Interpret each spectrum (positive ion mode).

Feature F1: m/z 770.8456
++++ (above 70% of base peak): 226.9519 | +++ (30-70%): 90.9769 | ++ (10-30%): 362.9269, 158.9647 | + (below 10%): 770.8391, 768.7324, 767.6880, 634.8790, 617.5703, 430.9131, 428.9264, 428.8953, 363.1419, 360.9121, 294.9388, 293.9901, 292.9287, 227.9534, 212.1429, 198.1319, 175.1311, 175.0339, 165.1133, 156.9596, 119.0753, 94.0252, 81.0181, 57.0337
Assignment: Reads as salt cluster ion (C8H15O23P2Na10+). Confidence 0.74. Retention time: 23.2 min.

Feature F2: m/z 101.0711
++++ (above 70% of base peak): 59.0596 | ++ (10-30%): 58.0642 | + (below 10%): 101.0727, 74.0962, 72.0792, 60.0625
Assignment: Likely formula C4H8N2O ([M+H]+, ion C4H9N2O+). A better scan would help confirm this. Confidence 0.76. Retention time: 23.3 min.

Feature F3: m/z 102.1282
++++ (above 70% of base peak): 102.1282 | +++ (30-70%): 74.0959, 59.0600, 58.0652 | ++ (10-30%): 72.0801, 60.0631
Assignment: Fragments: 74.0959 C4H12N+, 58.0652 C3H8N+. Likely formula C6H15N ([M+H]+, ion C6H16N+). Class: Organonitrogen compounds. Confidence 0.98. Retention time: 23.3 min.
Candidates for C6H15N [M+H]+, with the chance of each: Triethylamine, CCN(CC)CC 0.40; hexylamine, CCCCCCN 0.14; not listed 0.46

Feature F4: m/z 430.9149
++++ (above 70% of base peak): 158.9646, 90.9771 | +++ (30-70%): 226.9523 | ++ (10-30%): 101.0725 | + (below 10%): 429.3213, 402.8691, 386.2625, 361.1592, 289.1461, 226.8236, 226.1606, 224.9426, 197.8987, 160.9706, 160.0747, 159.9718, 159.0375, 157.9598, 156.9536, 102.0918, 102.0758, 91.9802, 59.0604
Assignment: Reads as salt cluster ion (C6H6O12Na7+). Confidence 0.84. Retention time: 23.3 min.

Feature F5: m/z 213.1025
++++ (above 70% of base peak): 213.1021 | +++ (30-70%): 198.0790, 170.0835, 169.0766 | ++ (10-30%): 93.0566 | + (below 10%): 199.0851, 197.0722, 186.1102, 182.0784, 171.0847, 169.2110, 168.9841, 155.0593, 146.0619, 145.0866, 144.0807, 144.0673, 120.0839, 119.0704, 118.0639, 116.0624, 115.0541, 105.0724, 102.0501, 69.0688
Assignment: Likely Harmine, COc1ccc2c(c1)[nH]c1c(C)nccc12 (C13H12N2O, [M+H]+). Class: Harmala alkaloids. Confidence 0.85. Retention time: 23.3 min.
Candidates for C13H12N2O [M+H]+, with the chance of each: Harmine, COc1ccc2c(c1)[nH]c1c(C)nccc12 0.85; not listed 0.15

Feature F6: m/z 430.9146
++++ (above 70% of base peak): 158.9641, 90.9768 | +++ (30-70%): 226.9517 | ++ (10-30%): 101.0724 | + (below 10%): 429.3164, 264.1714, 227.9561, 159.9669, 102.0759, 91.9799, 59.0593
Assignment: Reads as salt cluster ion (C6H6O12Na7+). Confidence 0.84. Retention time: 23.3 min.

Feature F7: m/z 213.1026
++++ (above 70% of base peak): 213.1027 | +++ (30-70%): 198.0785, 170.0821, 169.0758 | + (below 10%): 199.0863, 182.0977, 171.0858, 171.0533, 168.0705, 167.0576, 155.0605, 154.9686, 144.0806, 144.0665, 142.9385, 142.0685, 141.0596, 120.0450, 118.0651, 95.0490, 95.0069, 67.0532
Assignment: Likely formula C13H12N2O ([M+H]+, ion C13H13N2O+). A better scan would help confirm this. Confidence 0.84. Retention time: 23.3 min.
Candidates for C13H12N2O [M+H]+, with the chance of each: Harmine, COc1ccc2c(c1)[nH]c1c(C)nccc12 0.27; 6-Methoxyharman, COc1ccc2[nH]c3c(C)nccc3c2c1 0.09; 7-methoxy-1-methyl-2H-pyrido[3,4-b]indole, COc1ccc2c3cc[nH]c(C)c-3nc2c1 0.03; not listed 0.61

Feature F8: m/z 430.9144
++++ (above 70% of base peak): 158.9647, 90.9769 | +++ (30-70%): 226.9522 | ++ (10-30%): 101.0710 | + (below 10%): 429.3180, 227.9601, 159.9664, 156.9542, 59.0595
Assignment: Reads as salt cluster ion (C6H6O12Na7+). Confidence 0.84. Retention time: 23.3 min.

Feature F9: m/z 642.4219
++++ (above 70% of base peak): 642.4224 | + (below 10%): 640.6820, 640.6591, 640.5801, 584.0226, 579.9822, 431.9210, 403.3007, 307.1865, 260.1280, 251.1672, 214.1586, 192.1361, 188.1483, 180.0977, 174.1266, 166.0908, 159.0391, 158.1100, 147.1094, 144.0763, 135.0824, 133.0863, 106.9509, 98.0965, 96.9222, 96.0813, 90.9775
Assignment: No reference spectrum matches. No formula scored well. Low-mass fragments fit 144.0763 C5H10N3O2+, 98.0965 C6H12N+, 96.0813 C6H10N+. Retention time: 23.3 min.

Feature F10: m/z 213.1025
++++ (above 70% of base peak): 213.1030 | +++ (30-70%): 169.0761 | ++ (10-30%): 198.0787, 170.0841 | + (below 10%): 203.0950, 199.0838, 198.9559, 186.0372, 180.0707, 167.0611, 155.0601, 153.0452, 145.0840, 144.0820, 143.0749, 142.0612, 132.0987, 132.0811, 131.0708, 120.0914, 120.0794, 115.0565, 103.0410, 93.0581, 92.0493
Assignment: Likely Harmine, COc1ccc2c(c1)[nH]c1c(C)nccc12 (C13H12N2O, [M+H]+). Confidence 0.84. Retention time: 23.3 min.
Candidates for C13H12N2O [M+H]+, with the chance of each: Harmine, COc1ccc2c(c1)[nH]c1c(C)nccc12 0.84; not listed 0.16

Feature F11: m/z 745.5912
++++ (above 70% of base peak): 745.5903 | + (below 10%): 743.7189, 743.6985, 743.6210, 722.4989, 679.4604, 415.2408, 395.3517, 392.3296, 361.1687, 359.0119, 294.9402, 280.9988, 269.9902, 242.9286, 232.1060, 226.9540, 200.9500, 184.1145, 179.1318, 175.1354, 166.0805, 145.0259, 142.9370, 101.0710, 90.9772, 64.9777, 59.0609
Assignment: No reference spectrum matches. No formula scored well. Low-mass fragments fit 101.0710 C4H9N2O+, 59.0609 C2H7N2+. Retention time: 23.3 min.

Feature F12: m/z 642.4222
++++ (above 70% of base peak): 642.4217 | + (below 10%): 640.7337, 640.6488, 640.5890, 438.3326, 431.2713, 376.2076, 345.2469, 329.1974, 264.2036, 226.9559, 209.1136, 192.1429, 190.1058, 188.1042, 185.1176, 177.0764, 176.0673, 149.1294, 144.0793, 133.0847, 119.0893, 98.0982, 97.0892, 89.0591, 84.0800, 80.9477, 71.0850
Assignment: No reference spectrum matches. No formula scored well. Low-mass fragments fit 89.0591 C4H9O2+, 71.0850 C5H11+. Often a marker: 89.0591 (polyethylene glycol unit); isomers are possible. Retention time: 23.3 min.

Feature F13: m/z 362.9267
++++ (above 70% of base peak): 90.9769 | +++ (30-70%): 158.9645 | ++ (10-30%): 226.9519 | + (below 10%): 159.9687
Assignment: Reads as salt cluster ion (C5H5O10Na6+). Confidence 0.94. Retention time: 23.3 min.

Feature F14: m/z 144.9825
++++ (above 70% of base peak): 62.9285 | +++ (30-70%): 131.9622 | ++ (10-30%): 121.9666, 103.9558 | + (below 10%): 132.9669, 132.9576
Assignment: Likely inorganic or metal-containing ion. Confidence 0.80. Retention time: 23.3 min.

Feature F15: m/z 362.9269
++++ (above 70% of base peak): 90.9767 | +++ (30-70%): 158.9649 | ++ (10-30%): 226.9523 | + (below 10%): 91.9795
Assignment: Reads as salt cluster ion (C5H5O10Na6+). Confidence 0.94. Retention time: 23.3 min.

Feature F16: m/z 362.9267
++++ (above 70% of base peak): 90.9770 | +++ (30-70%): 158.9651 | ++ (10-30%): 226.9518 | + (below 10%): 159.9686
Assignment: Likely inorganic or metal-containing ion. Confidence 0.80. Retention time: 23.4 min.

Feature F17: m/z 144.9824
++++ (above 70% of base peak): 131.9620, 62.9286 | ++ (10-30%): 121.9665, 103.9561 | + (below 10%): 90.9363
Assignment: Likely inorganic or metal-containing ion. Confidence 0.80. Retention time: 23.4 min.

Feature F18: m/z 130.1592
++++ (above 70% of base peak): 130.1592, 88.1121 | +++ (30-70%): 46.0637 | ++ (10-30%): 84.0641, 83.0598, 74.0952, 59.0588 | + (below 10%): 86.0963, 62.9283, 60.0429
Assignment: Fragments: 88.1121 C5H14N+, 86.0963 C5H12N+. Ion formula C8H20N+; adduct and structure open. Retention time: 23.4 min.

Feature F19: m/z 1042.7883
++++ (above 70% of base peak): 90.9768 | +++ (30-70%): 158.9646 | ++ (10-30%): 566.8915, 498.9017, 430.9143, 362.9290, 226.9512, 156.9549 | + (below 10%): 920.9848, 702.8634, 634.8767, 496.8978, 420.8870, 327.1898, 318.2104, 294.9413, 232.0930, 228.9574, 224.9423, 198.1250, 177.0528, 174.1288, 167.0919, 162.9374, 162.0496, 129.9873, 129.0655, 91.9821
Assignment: Reads as salt cluster ion (C12H19O31P2Na14+). A better scan would help confirm this. Confidence 0.85. Retention time: 23.4 min.

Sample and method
Species: Pseudomonas aeruginosa
MS platform: timsTOF Pro
Time: grown to OD600 about 2
Material: bacterial cell pellet
Extract: methanol
Method: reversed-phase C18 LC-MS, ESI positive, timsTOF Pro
Strain: isolate MHH17546
Medium: LB medium
Data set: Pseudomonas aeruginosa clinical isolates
